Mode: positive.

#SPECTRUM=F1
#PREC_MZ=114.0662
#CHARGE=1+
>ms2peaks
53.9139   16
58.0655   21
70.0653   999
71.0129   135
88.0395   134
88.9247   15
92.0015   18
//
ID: Composition C4H8N3O+; not identified further. May be an in-source fragment. Eluted at 16.9 min. Energy setting: 53.

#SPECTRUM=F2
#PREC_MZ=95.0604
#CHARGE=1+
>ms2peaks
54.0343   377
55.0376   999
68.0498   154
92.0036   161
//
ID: Composition C5H7N2+; not identified further. May be an in-source fragment. Much of the strong signal is not assigned to this ion. Eluted at 16.6 min. Energy setting: 53.

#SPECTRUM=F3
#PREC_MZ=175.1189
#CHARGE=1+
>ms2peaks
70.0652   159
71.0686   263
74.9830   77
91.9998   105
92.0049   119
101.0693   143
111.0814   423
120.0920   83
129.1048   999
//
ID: Composition C6H15N4O2+; not identified further. This scan alone may not settle the call. Much of the strong signal is not assigned to this ion. Eluted at 16.7 min. Energy setting: 53.

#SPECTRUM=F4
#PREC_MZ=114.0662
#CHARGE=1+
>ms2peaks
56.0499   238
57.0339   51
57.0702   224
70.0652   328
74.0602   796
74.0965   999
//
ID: Composition C4H8N3O+; not identified further. This scan alone may not settle the call. Eluted at 16.4 min. Energy setting: 53.

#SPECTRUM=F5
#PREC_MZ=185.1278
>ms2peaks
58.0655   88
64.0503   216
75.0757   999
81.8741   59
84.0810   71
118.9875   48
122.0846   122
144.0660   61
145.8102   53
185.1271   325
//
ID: Composition C9H17N2O2+; not identified further. This scan alone may not settle the call. Much of the strong signal is not assigned to this ion. Eluted at 17.1 min. Energy setting: 53.

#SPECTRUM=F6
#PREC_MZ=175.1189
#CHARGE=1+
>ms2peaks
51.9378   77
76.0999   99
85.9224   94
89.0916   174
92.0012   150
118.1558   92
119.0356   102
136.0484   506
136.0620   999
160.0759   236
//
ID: Composition C6H15N4O2+; not identified further. This scan alone may not settle the call. Much of the strong signal is not assigned to this ion. Eluted at 17.0 min. Energy setting: 53.

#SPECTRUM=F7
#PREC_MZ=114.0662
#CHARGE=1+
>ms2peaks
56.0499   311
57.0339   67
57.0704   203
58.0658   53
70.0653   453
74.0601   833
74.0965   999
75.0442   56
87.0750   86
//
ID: Composition C4H8N3O+; not identified further. This scan alone may not settle the call. Eluted at 16.8 min. Energy setting: 53.

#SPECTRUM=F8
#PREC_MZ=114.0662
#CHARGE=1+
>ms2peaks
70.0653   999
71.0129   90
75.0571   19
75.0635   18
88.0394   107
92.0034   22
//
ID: Likely formula C4H7N3O ([M+H]+, ion C4H8N3O+). Eluted at 16.5 min. Energy setting: 53.

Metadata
MS platform: Thermo Q Exactive Orbitrap
Preparation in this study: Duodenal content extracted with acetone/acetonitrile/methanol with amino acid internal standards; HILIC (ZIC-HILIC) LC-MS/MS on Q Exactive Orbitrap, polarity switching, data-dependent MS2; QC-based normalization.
Run type: pooled QC
Run details: chromatography: HILIC; Merck SeQuant ZIC-HILIC (150 x 2.1 mm, 5 µm); material: Duodenum; treatment group: Quality Control
Dataset: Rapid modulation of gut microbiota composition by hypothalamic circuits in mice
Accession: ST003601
